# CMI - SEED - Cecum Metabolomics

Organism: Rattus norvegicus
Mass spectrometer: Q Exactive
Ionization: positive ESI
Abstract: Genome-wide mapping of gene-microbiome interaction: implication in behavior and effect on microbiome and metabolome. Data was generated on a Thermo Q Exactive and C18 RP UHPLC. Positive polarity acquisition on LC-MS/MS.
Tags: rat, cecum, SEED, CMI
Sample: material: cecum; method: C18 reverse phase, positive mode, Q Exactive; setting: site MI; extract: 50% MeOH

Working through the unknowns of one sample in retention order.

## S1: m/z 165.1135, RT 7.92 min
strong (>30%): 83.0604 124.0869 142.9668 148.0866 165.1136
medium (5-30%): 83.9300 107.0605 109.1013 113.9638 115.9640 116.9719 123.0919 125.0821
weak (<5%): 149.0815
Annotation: Ion formula probably C8H13N4+.
Peaks:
- 83.0604 C4H7N2+ loss of C4H6N2
- 107.0605 C6H7N2+ loss of C2H6N2
- 123.0919 C7H11N2+ loss of CH2N2
- 124.0869 C6H10N3+ loss of C2H3N
- 125.0821 C5H9N4+ loss of C3H4
- 148.0866 C8H10N3+ loss of NH3
- 149.0815 C7H9N4+ loss of CH4
- 165.1136 C8H13N4+ precursor

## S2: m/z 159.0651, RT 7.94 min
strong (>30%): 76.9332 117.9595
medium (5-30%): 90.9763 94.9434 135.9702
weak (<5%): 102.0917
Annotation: Reads as inorganic or metal-containing ion.

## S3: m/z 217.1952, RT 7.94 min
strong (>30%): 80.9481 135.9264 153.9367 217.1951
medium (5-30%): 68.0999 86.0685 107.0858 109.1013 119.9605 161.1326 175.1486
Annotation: Ion formula C16H25+; adduct and structure open. This scan alone may not settle the call.
